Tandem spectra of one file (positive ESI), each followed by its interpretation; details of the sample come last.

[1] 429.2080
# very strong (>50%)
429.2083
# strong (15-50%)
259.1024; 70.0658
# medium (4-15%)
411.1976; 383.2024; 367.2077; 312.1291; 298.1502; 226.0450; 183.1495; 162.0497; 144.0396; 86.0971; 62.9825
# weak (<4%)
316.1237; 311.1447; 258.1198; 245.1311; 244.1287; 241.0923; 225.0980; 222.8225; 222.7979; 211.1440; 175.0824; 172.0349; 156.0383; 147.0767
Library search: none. Formula: undetermined. Precursor loses H2O to 411.1976, CH2O2 to 383.2024. Small ions: 147.0767 C5H11N2O3+. Eluted at 0.3 min.

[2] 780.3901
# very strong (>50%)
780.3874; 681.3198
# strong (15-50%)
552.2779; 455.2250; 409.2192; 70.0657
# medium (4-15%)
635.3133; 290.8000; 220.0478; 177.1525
C37H55N7NaO10+; most likely C37H55N7O10 as [M+Na]+. No structure assigned. Likely class: Carboxylic acids and derivatives. Eluted at 2.7 min.
Assigned peaks: m/z 780.3874 precursor; m/z 635.3133 C28H46N5NaO10+•; m/z 70.0657 C4H8N+
Structure candidates for C37H55N7O10 [M+Na]+, most likely first: 21% CC(NC(=O)C(N)C(C)C)C(=O)N1CCCC1C(=O)NC(Cc1ccccc1)C(=O)N1CCCC1C(=O)NC(CCC(=O)O)C(=O)NC(C(=O)O)C(C)C (in silico); 79% not listed

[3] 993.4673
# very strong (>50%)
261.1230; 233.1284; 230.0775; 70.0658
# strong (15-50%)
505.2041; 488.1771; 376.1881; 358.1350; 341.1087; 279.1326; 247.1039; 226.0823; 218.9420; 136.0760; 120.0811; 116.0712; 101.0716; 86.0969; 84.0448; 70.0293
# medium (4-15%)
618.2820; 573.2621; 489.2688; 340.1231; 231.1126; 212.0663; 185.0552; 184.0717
Ion formula probably C47H65N10O14+. Eluted at 3.0 min.
Assigned peaks: m/z 279.1326 C10H15N8O2+; m/z 261.1230 C14H17N2O3+; m/z 247.1039 C8H15N4O5+; m/z 233.1284 C13H17N2O2+; m/z 231.1126 C13H15N2O2+; m/z 230.0775 C8H12N3O5+; m/z 226.0823 C9H12N3O4+; m/z 212.0663 C8H10N3O4+; m/z 185.0552 C7H9N2O4+; m/z 184.0717 C7H10N3O3+; m/z 136.0760 C8H10NO+; m/z 120.0811 C8H10N+; m/z 116.0712 C5H10NO2+; m/z 101.0716 C4H9N2O+; m/z 86.0969 C5H12N+; m/z 84.0448 C4H6NO+; m/z 70.0658 C4H8N+; m/z 70.0293 C3H4NO+

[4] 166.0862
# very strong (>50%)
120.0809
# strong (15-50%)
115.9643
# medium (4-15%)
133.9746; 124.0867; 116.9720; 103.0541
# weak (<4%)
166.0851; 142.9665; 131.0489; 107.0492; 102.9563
Tentatively Phenylalanine, NC(Cc1ccccc1)C(=O)O (C9H11NO2, [M+H]+). The call may need more than this one scan. Eluted at 5.6 min.
Assigned peaks: m/z 166.0851 precursor; m/z 120.0809 C8H10N+; m/z 103.0541 C8H7+
Structure candidates for C9H11NO2 [M+H]+, most likely first: 63% Phenylalanine, NC(Cc1ccccc1)C(=O)O; 37% not listed

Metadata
Listed for the study as a whole: Botrytis cinerea, Bacillus subtilis
Mass spectrometer: Q Exactive HF
Method: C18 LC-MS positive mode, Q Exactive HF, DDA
Dataset: Botrytis-Bacillus - Interaction
Keywords: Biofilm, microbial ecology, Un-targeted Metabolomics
